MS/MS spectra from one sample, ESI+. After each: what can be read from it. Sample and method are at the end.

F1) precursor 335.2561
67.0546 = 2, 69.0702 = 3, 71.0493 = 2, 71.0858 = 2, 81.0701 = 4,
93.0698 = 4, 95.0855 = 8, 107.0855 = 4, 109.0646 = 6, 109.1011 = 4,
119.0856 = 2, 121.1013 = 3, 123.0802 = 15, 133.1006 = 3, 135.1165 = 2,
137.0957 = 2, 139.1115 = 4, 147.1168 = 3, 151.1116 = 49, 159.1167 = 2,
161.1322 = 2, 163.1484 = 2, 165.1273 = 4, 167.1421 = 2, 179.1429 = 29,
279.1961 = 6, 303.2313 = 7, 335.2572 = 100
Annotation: Fragments with one fitting formula: 165.1273 C11H17O+, 151.1116 C10H15O+, 147.1168 C11H15+, 139.1115 C9H15O+, 133.1006 C10H13+, 123.0802 C8H11O+, 121.1013 C9H13+, 109.1011 C8H13+, 109.0646 C7H9O+, 107.0855 C8H11+, 95.0855 C7H11+, 93.0698 C7H9+, 81.0701 C6H9+, 71.0493 C4H7O+, 69.0702 C5H9+. RT = 7.4 min

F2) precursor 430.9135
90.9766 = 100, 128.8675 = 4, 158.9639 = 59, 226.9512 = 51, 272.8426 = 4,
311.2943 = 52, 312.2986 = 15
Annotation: Probably not a sample metabolite as such: salt cluster ion, C6H6O12Na7+. RT = 7.5 min

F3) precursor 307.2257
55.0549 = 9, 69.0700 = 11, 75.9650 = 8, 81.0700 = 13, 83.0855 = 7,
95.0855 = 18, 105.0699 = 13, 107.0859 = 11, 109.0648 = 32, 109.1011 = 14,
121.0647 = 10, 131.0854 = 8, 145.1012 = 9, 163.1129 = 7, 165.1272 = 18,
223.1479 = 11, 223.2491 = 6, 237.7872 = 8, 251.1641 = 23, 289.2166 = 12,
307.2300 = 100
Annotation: Precursor loses C4H8 to 251.1641. Tentative formulas, best first: C19H31O3+ 0.87. If C19H31O3+: main product ions: 289.2166 C19H29O2+, 251.1641 C15H23O3+, 223.1479 C17H19+, 165.1272 C11H17O+, 145.1012 C11H13+, 131.0854 C10H11+, 121.0647 C8H9O+, 109.1011 C8H13+, 109.0648 C7H9O+, 107.0859 C8H11+, 105.0699 C8H9+, 95.0855 C7H11+, 83.0855 C6H11+, 81.0700 C6H9+, 69.0700 C5H9+, 55.0549 C4H7+. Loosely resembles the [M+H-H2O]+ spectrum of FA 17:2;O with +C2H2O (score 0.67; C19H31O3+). RT = 7.5 min

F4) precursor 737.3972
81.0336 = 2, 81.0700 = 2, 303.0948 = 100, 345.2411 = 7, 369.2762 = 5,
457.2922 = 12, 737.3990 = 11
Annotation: Tentative formulas, best first: C39H58N2NaO10+ 0.20. RT = 7.7 min

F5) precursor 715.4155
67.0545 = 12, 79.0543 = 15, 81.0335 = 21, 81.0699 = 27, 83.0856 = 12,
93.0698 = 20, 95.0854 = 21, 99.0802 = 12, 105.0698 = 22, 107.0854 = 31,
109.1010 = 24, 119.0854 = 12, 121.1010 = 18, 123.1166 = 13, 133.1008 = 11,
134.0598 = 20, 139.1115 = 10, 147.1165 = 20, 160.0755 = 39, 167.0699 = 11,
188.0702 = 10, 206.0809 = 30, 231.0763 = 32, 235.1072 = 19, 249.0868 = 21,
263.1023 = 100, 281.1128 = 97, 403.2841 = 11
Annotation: Fragments with one fitting formula: 147.1165 C11H15+, 139.1115 C9H15O+, 133.1008 C10H13+, 123.1166 C9H15+, 121.1010 C9H13+, 119.0854 C9H11+, 109.1010 C8H13+, 107.0854 C8H11+, 105.0698 C8H9+, 99.0802 C6H11O+, 95.0854 C7H11+, 93.0698 C7H9+, 83.0856 C6H11+, 81.0699 C6H9+, 81.0335 C5H5O+, 79.0543 C6H7+, 67.0545 C5H7+. Tentative formulas, best first: C39H59N2O10+ 0.30. RT = 7.7 min

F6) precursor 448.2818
78.9372 = 5, 131.8294 = 6, 156.0783 = 21 C9H11NNa+, 202.0837 = 23 C10H13NNaO2+, 287.1973 = 14 C17H28NaO2+,
448.2825 = 100 C27H39NNaO3+ (precursor)
Annotation: Tentative composition C27H39NNaO3+. RT = 7.7 min

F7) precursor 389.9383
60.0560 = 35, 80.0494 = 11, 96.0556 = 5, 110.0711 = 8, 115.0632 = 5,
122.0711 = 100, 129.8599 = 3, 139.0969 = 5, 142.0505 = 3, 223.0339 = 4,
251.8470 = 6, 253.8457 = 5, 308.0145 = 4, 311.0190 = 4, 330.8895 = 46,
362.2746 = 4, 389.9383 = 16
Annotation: Fragments with one fitting formula: 122.0711 C6H8N3+, 110.0711 C5H8N3+, 80.0494 C5H6N+. Tentative formulas, best first: C11H9BrN3O6S+ 0.08. RT = 7.7 min

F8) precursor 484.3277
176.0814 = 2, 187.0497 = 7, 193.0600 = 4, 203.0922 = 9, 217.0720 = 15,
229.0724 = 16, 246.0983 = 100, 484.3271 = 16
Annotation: Unassigned. RT = 7.7 min

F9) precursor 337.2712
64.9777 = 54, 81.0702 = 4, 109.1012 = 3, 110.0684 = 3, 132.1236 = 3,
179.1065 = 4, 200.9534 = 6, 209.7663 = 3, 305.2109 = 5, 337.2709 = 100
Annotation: Composition C19H38NaO3+; not identified further. Another ion of the same compound would help confirm this. RT = 7.8 min

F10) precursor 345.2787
55.0547 = 13 C4H7+, 67.0546 = 20 C5H7+, 69.0700 = 20 C5H9+, 81.0700 = 20 C6H9+, 83.0859 = 17 C6H11+,
91.0541 = 49 C7H7+, 93.0700 = 15 C7H9+, 95.0853 = 19 C7H11+, 105.0696 = 24 C8H9+, 117.0697 = 22 C9H9+,
119.0854 = 29 C9H11+, 121.1008 = 10 C9H13+, 131.0855 = 25 C10H11+, 133.1009 = 23 C10H13+, 141.0696 = 13 C11H9+,
145.1012 = 21 C11H13+, 147.1167 = 13 C11H15+, 159.1162 = 11 C12H15+, 169.1010 = 12 C13H13+, 183.1164 = 13 C14H15+,
197.1323 = 14, 215.1423 = 13 C15H19O+, 215.1802 = 13, 229.1592 = 13 C16H21O+, 273.1797 = 38,
295.2408 = 17 C22H31+ (loss of CH6O2), 313.2521 = 15 C22H33O+ (loss of CH4O), 345.2773 = 100 C23H37O2+ (precursor)
Annotation: A weak lead: FA 22:4;O methyl ester, C23H38O3, [M+H-H2O]+. RT = 7.8 min

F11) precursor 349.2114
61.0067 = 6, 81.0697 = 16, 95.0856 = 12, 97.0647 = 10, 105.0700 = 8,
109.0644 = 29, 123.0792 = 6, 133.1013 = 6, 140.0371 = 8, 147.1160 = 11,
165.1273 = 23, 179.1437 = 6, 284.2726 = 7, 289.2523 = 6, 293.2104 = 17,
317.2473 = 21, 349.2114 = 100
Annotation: Fragments with one fitting formula: 165.1273 C11H17O+, 133.1013 C10H13+, 109.0644 C7H9O+, 105.0700 C8H9+, 97.0647 C6H9O+, 95.0856 C7H11+, 81.0697 C6H9+. RT = 7.9 min

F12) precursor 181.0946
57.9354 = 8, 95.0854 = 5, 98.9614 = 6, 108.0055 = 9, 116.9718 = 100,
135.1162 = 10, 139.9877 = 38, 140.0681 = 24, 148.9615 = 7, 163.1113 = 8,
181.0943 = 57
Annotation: Tentative composition C7H14N2NaO2+. Some main peaks are unassigned, so the spectrum may be mixed. RT = 7.9 min

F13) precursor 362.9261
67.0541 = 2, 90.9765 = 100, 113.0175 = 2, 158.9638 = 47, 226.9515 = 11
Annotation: Probably not a sample metabolite as such: salt cluster ion, C5H5O10Na6+. RT = 7.9 min

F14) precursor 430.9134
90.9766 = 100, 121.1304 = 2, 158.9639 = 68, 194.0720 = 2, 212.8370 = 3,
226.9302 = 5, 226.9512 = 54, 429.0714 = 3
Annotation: Probably not a sample metabolite as such: salt cluster ion, C6H6O12Na7+. RT = 7.9 min

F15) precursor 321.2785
55.0545 = 4 C4H7+, 57.0702 = 5 C4H9+, 67.0545 = 61 C5H7+, 69.0702 = 8 C5H9+, 79.0545 = 8 C6H7+,
81.0699 = 96 C6H9+, 83.0856 = 12 C6H11+, 93.0700 = 5 C7H9+, 95.0854 = 100 C7H11+, 97.1010 = 7 C7H13+,
105.0700 = 4 C8H9+, 107.0854 = 7 C8H11+, 109.1012 = 47 C8H13+, 111.0805 = 5 C7H11O+, 111.1167 = 6 C8H15+,
119.0853 = 5 C9H11+, 121.1011 = 8 C9H13+, 123.1167 = 22 C9H15+, 131.0857 = 5 C10H11+, 135.1163 = 7 C10H15+,
137.1323 = 15 C10H17+, 147.1174 = 6 C11H15+, 151.1112 = 9 C10H15O+, 151.1480 = 7 C11H19+, 173.1314 = 8 C13H17+,
289.2524 = 8 C20H33O+ (loss of CH4O), 290.9781 = 5, 321.2780 = 13 C21H37O2+ (precursor)
Annotation: A weak lead: FA 20:2;O methyl ester, C21H38O3, [M+H-H2O]+. RT = 7.9 min

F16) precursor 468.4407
57.0703 = 7 C4H9+, 62.0604 = 26 C2H8NO+, 67.0545 = 2, 81.0697 = 5 C6H9+, 83.0856 = 2,
84.0810 = 6 C5H10N+, 85.0647 = 9 C5H9O+, 102.0913 = 29 C5H12NO+, 123.1164 = 6 C9H15+, 128.1066 = 2,
184.1692 = 2, 311.2941 = 76 C20H39O2+, 328.3217 = 11, 368.3521 = 93 C23H46NO2+, 468.4405 = 100 C29H58NO3+ (precursor)
Annotation: Likely CCCCCCCCCCCCCCCCCC(=O)OCCN1C(C)(C)CC(O)CC1(C)C or a close isomer (C29H57NO3, [M+H]+). Likely class: Fatty Acyls. RT = 8.0 min.
Structure candidates for C29H57NO3 [M+H]+, most likely first: CCCCCCCCCCCCCCCCCC(=O)OCCN1C(C)(C)CC(O)CC1(C)C: 0.72 | something else: 0.28

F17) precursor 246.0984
118.0652 = 3 C8H8N+, 130.1027 = 3, 133.0757 = 7 C8H9N2+, 156.8597 = 3, 158.0714 = 7 C9H8N3+ (loss of C2H4N2O2),
159.0552 = 10 C9H7N2O+ (loss of C2H5N3O), 161.0707 = 5 C9H9N2O+ (loss of C2H3N3O), 165.0657 = 5 C8H9N2O2+ (loss of C3H3N3), 176.0820 = 9 C9H10N3O+ (loss of C2H2N2O), 186.0661 = 11 C10H8N3O+ (loss of CH4N2O),
187.0498 = 57 C10H7N2O2+ (loss of CH5N3), 193.0603 = 28, 203.0925 = 39 C10H11N4O+ (loss of HNCO), 217.0719 = 46 C10H9N4O2+ (loss of CH3N), 218.1404 = 3,
228.2316 = 3, 229.0715 = 38 C11H9N4O2+ (loss of NH3), 237.2073 = 3, 246.0984 = 100 C11H12N5O2+ (precursor)
Annotation: [M+H]+ of C11H11N5O2; best candidate, uncertain: N=C1NC(=O)C(=C2CCNC(=O)c3[nH]ccc32)N1. RT = 8.1 min.
Structure candidates for C11H11N5O2 [M+H]+, most likely first: N=C1NC(=O)C(=C2CCNC(=O)c3[nH]ccc32)N1: 0.59 | NC1=NC(=C2CNC(=O)c3[nH]ccc3C2)C(=O)N1: 0.06 | something else: 0.35

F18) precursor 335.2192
68.9981 = 6, 85.1106 = 7, 165.1273 = 30 C11H17O+, 191.0434 = 7, 249.0925 = 7,
335.2184 = 100 C18H32NaO4+ (precursor)
Annotation: Tentative composition C18H32NaO4+. RT = 8.1 min

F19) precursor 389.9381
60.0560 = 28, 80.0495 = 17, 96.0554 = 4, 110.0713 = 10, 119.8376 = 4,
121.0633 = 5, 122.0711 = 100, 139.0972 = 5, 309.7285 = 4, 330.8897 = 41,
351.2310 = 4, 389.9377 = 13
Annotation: Fragments with one fitting formula: 139.0972 C6H11N4+, 122.0711 C6H8N3+, 110.0713 C5H8N3+, 80.0495 C5H6N+. RT = 8.1 min

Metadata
Source given for the study: environmental samples
MS platform: Q Exactive
Preparation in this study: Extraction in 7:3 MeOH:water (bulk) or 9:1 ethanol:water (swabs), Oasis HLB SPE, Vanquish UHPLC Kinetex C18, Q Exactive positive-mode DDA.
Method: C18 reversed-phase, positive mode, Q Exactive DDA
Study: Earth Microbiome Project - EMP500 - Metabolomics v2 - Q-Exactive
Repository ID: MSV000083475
